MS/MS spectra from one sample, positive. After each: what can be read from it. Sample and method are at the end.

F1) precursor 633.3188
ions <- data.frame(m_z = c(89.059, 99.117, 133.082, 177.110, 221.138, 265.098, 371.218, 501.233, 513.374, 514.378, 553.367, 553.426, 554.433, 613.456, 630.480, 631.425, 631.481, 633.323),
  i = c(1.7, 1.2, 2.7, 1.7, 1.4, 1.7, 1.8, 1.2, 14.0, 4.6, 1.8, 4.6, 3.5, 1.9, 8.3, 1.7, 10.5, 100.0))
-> Small ions: 99.117 C7H15+, 89.059 C4H9O2+. Observed at 377 s.

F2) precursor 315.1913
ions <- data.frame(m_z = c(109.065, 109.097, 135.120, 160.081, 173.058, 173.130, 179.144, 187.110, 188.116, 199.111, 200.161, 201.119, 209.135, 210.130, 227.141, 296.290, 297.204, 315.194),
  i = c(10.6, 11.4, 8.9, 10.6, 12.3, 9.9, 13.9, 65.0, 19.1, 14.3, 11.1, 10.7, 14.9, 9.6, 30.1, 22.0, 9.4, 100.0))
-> The ion is C20H27O3+. A better scan would help confirm this. Observed at 344 s.

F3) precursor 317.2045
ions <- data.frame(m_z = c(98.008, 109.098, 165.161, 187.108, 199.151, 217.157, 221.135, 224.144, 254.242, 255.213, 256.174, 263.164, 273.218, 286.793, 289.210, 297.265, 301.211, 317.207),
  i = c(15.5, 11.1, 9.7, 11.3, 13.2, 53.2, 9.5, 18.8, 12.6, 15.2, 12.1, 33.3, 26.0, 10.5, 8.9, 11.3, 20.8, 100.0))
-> Best ion formula, uncertain: C18H30NaO3+. Another ion of the same compound would help confirm this. Observed at 366 s.

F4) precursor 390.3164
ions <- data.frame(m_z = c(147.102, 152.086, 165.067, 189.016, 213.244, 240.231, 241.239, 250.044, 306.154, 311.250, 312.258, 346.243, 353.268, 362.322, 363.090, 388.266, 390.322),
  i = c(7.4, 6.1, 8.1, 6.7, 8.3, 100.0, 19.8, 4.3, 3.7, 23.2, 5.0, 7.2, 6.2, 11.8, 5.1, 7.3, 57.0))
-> Best ion formula, uncertain: C21H44NO5+. A better scan would help confirm this. Observed at 363 s.
Assigned peaks: 147.102 = C7H15O3+; 240.231 = C15H30NO+; 362.322 = C20H44NO4+ loss of CO; 390.322 = C21H44NO5+ precursor
Ranked candidates for C21H43NO5 [M+H]+: CCCCCCCCCCCCN(C=O)CCOCCOCCOCCO (in silico) 14%; other 86%

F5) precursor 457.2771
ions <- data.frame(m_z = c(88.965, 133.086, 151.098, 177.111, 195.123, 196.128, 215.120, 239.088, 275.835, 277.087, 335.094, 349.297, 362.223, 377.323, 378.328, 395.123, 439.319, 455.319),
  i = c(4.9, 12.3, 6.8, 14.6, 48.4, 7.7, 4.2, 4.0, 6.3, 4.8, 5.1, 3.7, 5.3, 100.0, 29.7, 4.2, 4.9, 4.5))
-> C21H45O8S+; most likely C21H44O8S as [M+H]+. No structure assigned. A better scan would help confirm this. Observed at 369 s.
Assigned peaks: 133.086 = C6H13O3+; 151.098 = C6H15O4+; 177.111 = C8H17O4+; 195.123 = C8H19O5+; 377.323 = C21H45O5+ loss of SO3
Ranked candidates for C21H44O8S [M+H]+: CCCCCCCCCCCCCOCCOCCOCCOCCOS(=O)(=O)O 45%; other 55%

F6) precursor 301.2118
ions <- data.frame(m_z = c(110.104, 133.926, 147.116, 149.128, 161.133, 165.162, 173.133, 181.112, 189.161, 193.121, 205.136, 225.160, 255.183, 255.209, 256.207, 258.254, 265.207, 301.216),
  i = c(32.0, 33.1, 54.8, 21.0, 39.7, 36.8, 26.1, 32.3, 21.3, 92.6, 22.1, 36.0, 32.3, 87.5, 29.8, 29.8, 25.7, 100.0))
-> Ranked ion formulas (unconfirmed): C15H29N2O4+ (56% of fragment height). The first would be C15H28N2O4 as [M+H]+. Assuming C15H29N2O4+: assigned ions: 255.209 C14H27N2O2+, 225.160 C12H21N2O2+, 193.121 C12H17O2+, 189.161 C9H21N2O2+, 173.133 C13H17+, 165.162 C12H21+, 161.133 C12H17+, 149.128 C6H17N2O2+, 147.116 C11H15+. Observed at 350 s.

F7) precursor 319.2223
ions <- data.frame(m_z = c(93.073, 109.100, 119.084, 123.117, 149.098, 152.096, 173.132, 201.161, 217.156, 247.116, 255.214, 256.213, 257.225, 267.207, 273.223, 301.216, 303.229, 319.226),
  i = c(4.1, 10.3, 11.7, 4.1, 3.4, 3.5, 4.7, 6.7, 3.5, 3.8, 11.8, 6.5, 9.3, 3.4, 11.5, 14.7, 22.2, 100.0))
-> The ion is C20H31O3+. A better scan would help confirm this. Observed at 353 s.

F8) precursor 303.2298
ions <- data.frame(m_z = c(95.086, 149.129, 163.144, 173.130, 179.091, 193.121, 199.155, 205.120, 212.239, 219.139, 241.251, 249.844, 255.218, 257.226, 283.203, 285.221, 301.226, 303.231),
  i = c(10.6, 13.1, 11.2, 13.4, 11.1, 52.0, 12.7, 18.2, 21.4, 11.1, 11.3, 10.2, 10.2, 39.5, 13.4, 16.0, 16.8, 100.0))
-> Best ion formula, uncertain: C20H31O2+. Observed at 369 s.

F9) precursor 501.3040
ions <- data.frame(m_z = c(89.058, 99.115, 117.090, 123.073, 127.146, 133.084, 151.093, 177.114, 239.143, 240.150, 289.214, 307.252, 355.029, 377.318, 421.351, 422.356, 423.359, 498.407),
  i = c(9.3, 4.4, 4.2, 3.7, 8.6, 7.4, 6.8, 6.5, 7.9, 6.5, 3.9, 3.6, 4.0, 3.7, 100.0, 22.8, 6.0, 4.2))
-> C23H49O9S+; most likely C23H48O9S as [M+H]+. No structure assigned. A better scan would help confirm this. Observed at 375 s.
Assigned peaks: 89.058 = C4H9O2+; 99.115 = C7H15+; 117.090 = C6H13O2+; 127.146 = C9H19+; 177.114 = C8H17O4+; 421.351 = C23H49O6+ loss of SO3
Ranked candidates for C23H48O9S [M+H]+: CCCCCCCCCCCCCOCCOCCOCCOCCOCCOS(=O)(=O)O 39%; other 61%

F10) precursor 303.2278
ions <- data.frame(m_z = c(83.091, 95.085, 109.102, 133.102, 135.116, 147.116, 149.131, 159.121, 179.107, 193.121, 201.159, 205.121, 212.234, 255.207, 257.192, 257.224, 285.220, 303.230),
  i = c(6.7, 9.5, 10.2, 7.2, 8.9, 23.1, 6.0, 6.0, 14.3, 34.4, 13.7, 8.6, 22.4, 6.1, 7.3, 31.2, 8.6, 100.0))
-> Best ion formula, uncertain: C20H31O2+. A better scan would help confirm this. Observed at 370 s.
Assigned peaks: 95.085 = C7H11+; 109.102 = C8H13+; 133.102 = C10H13+; 135.116 = C10H15+; 147.116 = C11H15+; 149.131 = C11H17+; 179.107 = C11H15O2+; 193.121 = C12H17O2+; 205.121 = C13H17O2+ loss of C7H14; 257.192 = C18H25O+ loss of C2H6O; 257.224 = C19H29+ loss of CH2O2; 285.220 = C20H29O+ loss of H2O; 303.230 = C20H31O2+ precursor

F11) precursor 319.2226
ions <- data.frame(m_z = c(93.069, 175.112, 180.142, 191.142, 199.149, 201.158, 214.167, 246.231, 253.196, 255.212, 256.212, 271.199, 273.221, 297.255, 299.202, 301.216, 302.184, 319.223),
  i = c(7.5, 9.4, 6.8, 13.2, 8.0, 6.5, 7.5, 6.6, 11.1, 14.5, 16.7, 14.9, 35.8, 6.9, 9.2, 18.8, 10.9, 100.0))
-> C20H31O3+; most likely C20H30O3 as [M+H]+. No structure assigned. A better scan would help confirm this. Observed at 354 s.
Assigned peaks: 93.069 = C7H9+; 175.112 = C12H15O+; 191.142 = C13H19O+; 199.149 = C15H19+; 253.196 = C19H25+ loss of CH6O3; 255.212 = C19H27+ loss of CH2O2 + H2O; 273.221 = C19H29O+ loss of CH2O2; 301.216 = C20H29O2+ loss of H2O; 319.223 = C20H31O3+ precursor
Ranked candidates for C20H30O3 [M+H]+: Isosteviol, CC12CCC3C(CCC4C(C)(C(=O)O)CCCC34C)(CC1=O)C2 32%; Steviol, C=C1CC23CCC4C(C)(C(=O)O)CCCC4(C)C2CCC1(O)C3 20%; CC(C)C1=CC2=C(O)CC3C(C)(C(=O)O)CCCC3(C)C2CC1 3%; other 45%

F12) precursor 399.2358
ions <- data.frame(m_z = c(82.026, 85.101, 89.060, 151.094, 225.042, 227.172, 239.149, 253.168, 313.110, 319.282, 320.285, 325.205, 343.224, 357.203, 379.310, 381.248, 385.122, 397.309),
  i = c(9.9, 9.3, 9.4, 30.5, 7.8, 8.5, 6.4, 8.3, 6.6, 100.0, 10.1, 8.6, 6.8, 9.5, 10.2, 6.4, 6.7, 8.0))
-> C18H39O7S+; most likely C18H38O7S as [M+H]+. No structure assigned. A better scan would help confirm this. Observed at 344 s.
Assigned peaks: 85.101 = C6H13+; 89.060 = C4H9O2+; 239.149 = C10H23O6+; 319.282 = C18H39O4+ loss of SO3; 325.205 = C15H33O5S+ loss of C3H6O2
Ranked candidates for C18H38O7S [M+H]+: 2-[2-(2-dodecoxyethoxy)ethoxy]ethyl hydrogen sulfate, CCCCCCCCCCCCOCCOCCOCCOS(=O)(=O)O 45%; other 55%

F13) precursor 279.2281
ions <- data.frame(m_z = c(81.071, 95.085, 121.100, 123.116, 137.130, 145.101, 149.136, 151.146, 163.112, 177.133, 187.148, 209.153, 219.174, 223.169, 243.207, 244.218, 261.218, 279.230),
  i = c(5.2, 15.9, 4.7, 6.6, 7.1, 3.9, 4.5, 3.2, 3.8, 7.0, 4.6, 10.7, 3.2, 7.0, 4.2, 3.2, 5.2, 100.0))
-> Best ion formula, uncertain: C18H31O2+. A better scan would help confirm this. Observed at 357 s.
Assigned peaks: 81.071 = C6H9+; 95.085 = C7H11+; 121.100 = C9H13+; 123.116 = C9H15+; 145.101 = C11H13+; 151.146 = C11H19+; 163.112 = C11H15O+; 209.153 = C13H21O2+ loss of C5H10; 219.174 = C15H23O+ loss of C3H8O; 223.169 = C14H23O2+ loss of C4H8; 261.218 = C18H29O+ loss of H2O; 279.230 = C18H31O2+ precursor

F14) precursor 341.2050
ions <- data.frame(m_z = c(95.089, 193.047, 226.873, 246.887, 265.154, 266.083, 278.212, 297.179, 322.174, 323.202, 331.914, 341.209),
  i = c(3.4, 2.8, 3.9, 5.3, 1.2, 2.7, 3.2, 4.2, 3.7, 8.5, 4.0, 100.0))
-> Best ion formula, uncertain: C20H30NaO3+. A better scan would help confirm this. Observed at 351 s.

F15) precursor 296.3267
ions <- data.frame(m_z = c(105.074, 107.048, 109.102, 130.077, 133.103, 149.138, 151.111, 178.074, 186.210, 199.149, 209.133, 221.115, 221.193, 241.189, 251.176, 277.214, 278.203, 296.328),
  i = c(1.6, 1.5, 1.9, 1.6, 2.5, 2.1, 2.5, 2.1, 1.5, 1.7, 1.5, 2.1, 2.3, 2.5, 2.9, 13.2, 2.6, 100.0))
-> Unassigned. Observed at 368 s.

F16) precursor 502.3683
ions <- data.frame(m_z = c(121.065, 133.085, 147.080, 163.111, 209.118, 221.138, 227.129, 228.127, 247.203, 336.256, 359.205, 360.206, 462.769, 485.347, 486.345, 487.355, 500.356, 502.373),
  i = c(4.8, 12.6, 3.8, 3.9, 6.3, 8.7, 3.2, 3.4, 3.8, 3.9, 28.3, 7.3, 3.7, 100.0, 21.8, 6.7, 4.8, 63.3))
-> Best ion formula, uncertain: C27H52NO7+. A better scan would help confirm this. Observed at 393 s.
Assigned peaks: 121.065 = C8H9O+; 209.118 = C12H17O3+; 359.205 = C18H31O7+; 485.347 = C27H49O7+ loss of NH3; 486.345 = C26H48NO7+ loss of CH4; 502.373 = C27H52NO7+ precursor

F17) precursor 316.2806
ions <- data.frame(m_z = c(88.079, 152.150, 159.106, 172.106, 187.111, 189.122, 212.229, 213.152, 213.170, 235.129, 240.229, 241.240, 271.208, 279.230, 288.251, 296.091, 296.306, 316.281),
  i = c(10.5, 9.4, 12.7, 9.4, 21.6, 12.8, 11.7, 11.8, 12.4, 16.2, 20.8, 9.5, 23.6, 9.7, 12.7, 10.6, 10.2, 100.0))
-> Best ion formula, uncertain: C18H38NO3+. A better scan would help confirm this. Observed at 359 s.

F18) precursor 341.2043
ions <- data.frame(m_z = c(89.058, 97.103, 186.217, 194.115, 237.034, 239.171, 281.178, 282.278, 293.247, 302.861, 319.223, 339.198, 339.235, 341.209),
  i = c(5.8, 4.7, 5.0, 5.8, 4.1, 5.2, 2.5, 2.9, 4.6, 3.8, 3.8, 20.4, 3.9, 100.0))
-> The ion is C20H30NaO3+. Another ion of the same compound would help confirm this. Observed at 346 s.

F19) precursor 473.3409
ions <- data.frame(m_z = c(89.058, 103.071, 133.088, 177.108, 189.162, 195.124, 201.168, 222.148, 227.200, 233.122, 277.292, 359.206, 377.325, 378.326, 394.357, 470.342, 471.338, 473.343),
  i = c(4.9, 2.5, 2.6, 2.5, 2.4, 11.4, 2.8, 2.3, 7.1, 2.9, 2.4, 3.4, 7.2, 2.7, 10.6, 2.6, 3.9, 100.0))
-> Small ions: 89.058 C4H9O2+. Commonly read as 89.058 (polyethylene glycol unit), though other structures fit. Observed at 376 s.

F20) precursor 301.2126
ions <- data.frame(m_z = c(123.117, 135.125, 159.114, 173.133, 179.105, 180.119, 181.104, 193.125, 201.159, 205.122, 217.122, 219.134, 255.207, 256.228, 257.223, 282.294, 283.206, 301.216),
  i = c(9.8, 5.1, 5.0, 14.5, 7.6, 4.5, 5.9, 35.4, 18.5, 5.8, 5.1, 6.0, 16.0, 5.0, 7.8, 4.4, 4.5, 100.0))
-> The ion is C20H29O2+. A better scan would help confirm this. Observed at 353 s.

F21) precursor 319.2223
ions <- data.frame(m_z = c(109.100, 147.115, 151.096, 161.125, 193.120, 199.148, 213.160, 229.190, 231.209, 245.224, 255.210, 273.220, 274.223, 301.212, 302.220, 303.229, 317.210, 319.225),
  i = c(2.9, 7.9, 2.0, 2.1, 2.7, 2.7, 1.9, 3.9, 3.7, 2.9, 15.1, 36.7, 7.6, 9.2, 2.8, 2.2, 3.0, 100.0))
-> Best ion formula, uncertain: C20H31O3+. Observed at 346 s.
Assigned peaks: 109.100 = C8H13+; 147.115 = C11H15+; 193.120 = C12H17O2+; 199.148 = C15H19+; 231.209 = C17H27+ loss of C3H4O3; 245.224 = C18H29+ loss of C2H2O3; 255.210 = C19H27+ loss of CH2O2 + H2O; 273.220 = C19H29O+ loss of CH2O2; 301.212 = C20H29O2+ loss of H2O; 319.225 = C20H31O3+ precursor
Ranked candidates for C20H30O3 [M+H]+: Isosteviol, CC12CCC3C(CCC4C(C)(C(=O)O)CCCC34C)(CC1=O)C2 19%; other 81%

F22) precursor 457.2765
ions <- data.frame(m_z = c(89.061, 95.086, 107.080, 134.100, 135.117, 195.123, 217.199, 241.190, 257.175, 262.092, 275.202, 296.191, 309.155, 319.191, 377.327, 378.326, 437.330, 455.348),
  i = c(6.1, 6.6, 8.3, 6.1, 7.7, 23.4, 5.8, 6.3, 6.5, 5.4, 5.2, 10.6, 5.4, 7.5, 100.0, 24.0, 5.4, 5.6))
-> Small ions: 107.080 C3H11N2O2+, 89.061 C4H9O2+. Observed at 372 s.

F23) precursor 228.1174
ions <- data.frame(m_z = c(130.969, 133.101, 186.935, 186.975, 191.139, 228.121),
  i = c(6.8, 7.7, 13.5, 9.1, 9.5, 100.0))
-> The ion is C9H19NNaO4+. Another ion of the same compound would help confirm this. Observed at 342 s.

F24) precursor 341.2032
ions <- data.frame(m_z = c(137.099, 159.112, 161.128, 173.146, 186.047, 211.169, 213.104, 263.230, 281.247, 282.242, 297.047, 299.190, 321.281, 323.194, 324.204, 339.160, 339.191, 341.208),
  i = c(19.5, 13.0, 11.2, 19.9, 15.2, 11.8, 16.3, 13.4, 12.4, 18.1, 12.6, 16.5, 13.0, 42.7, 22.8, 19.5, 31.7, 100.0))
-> Precursor loses H2O to 323.194, C2H2O to 299.190. Observed at 355 s.

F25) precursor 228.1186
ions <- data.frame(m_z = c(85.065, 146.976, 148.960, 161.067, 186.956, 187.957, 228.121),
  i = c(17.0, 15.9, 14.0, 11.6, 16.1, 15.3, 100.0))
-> The ion is C9H19NNaO4+. Another ion of the same compound would help confirm this. Observed at 344 s.

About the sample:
Organism or sample type: Homo sapiens
MS platform: maXis
Preparation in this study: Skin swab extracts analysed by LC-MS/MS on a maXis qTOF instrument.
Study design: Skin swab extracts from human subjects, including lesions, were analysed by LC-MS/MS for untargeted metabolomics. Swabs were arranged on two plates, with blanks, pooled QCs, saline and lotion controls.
Sample: material: skin swab extract
Data set: skin swabs
MassIVE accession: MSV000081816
